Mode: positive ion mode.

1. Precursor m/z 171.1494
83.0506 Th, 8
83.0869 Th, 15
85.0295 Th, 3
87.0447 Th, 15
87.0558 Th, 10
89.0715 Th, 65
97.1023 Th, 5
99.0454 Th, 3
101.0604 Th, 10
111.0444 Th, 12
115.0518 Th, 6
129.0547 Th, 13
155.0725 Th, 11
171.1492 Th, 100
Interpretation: Tentative composition C9H19N2O+. tR 0.5 min.

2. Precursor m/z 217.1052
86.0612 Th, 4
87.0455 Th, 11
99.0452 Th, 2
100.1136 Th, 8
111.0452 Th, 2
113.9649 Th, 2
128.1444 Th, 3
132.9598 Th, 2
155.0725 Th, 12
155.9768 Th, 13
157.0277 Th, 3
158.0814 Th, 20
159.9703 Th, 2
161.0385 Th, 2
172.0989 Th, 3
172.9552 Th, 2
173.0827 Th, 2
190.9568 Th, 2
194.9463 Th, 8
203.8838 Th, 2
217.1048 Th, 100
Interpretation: Low-mass fragments fit 158.0814 C7H12NO3+. tR 0.5 min.

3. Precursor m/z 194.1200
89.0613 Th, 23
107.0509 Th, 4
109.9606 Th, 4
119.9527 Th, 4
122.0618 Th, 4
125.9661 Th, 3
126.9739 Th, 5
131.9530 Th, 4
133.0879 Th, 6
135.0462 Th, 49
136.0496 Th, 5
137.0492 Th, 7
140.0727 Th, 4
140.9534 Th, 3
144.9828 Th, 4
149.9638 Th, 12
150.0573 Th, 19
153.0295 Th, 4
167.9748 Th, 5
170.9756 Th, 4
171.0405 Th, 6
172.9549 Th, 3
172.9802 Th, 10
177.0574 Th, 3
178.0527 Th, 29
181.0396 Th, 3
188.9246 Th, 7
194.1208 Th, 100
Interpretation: Losses from the precursor: C3H9N to 135.0462. tR 0.5 min.

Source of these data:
MS platform: Q-Exactive
Sample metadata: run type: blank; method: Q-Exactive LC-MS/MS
Project: 3D-Maize I
Keywords: Maize, Metabolomics, LC-MS/MS
Accession: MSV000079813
